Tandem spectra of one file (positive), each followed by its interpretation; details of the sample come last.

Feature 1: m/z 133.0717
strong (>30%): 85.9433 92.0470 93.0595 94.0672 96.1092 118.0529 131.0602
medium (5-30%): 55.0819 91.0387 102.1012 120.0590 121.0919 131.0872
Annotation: Fragments with one fitting formula: 91.0387 C3H7O3+. No formula scored well. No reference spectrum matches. Elutes at 496 s.

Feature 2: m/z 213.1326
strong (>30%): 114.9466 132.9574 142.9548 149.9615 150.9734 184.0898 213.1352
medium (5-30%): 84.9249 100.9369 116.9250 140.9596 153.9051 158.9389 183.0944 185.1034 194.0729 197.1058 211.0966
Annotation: Neutral losses: C2H4 to 185.1034. No formula scored well. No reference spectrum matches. Elutes at 349 s.

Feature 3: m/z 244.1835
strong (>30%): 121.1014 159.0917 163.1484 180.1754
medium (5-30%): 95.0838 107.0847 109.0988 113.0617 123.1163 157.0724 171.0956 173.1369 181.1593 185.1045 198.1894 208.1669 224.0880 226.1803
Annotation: No formula scored well. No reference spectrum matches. Elutes at 303 s.

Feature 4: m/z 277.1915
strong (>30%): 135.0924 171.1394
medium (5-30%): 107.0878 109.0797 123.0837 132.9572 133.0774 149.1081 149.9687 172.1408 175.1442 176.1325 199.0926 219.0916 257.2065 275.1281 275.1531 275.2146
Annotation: Ranked ion formulas (unconfirmed): C14H30O3P+ (35% of fragment height); C16H25N2O2+ (39% of fragment height). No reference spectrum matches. Elutes at 340 s.

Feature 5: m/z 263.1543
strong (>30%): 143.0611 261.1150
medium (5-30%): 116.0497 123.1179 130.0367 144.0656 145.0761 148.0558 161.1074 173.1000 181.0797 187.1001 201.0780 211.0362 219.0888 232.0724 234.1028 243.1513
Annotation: Fragments with one fitting formula: 123.1179 C9H15+. No formula scored well. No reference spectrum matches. Elutes at 342 s.

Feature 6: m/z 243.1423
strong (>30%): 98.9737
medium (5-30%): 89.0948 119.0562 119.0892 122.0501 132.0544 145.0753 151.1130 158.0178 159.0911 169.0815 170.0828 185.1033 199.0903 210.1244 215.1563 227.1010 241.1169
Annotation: Fragments with one fitting formula: 89.0948 C5H13O+. No formula scored well. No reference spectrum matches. Elutes at 352 s.

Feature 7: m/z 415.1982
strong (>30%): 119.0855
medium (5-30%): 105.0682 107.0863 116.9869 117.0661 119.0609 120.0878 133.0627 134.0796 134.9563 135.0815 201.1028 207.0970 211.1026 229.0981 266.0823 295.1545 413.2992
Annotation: Fragments with one fitting formula: 134.0796 C5H12NO3+, 107.0863 C8H11+. No formula scored well. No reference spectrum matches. Elutes at 382 s.

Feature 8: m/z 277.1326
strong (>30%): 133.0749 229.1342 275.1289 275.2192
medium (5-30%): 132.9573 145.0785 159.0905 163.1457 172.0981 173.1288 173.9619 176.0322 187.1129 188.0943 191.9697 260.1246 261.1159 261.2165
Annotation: Best ion formula, uncertain: C18H17N2O+. This scan alone may not settle the call. Some main peaks are unassigned, so the spectrum may be mixed. Elutes at 301 s.

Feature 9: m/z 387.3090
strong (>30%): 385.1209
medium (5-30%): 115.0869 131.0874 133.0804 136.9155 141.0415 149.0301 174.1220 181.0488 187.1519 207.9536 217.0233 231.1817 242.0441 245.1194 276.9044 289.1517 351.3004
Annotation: Fragments with one fitting formula: 115.0869 C5H11N2O+. No formula scored well. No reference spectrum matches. Elutes at 356 s.

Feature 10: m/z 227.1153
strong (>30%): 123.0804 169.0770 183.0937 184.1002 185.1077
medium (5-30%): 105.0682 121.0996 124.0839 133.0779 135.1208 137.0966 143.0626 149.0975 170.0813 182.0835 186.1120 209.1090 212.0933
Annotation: Neutral losses: C2H2O to 185.1077. Ranked ion formulas (unconfirmed): C14H15N2O+ (76% of fragment height). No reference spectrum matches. Elutes at 293 s.

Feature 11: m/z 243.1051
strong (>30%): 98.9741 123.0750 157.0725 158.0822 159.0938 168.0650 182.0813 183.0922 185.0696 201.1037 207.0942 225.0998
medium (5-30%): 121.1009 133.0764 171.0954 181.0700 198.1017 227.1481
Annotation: No formula scored well. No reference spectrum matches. Elutes at 292 s.

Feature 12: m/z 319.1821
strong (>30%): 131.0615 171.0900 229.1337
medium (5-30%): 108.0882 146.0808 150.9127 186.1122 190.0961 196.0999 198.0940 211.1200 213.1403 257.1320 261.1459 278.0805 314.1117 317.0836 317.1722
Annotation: Fragments with one fitting formula: 146.0808 C6H12NO3+. No formula scored well. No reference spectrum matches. Elutes at 305 s.

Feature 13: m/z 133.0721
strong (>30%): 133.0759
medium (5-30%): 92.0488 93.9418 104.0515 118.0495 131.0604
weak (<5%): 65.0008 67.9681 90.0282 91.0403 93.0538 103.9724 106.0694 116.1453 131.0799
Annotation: Fragments with one fitting formula: 118.0495 C4H8NO3+. No formula scored well. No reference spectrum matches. Elutes at 370 s.

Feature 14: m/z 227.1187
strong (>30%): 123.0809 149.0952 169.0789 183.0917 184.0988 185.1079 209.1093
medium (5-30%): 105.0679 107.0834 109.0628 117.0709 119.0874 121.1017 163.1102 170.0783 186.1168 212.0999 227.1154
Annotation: Neutral losses: H2O to 209.1093, C2H2O to 185.1079. Fragments with one fitting formula: 121.1017 C9H13+. Ranked ion formulas (unconfirmed): C12H20O2P+ (66% of fragment height). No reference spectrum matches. Elutes at 292 s.

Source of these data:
Acquired on: impact
Study design: Marine sea surface water and sea spray aerosol samples were collected over a period of weeks in a mesocosm-type study (CAICE). Surface water was extracted on C18 or carbon (CARB) solid-phase filters and compared with aerosol samples by LC-MS.
Preparation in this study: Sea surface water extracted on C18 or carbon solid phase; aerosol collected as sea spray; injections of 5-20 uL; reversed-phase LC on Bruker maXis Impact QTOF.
This injection: method: injection 10 uL; extract: aerosol headspace collection; material: sea spray aerosol
Dataset: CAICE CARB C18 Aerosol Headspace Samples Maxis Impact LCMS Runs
Keywords: CAICE
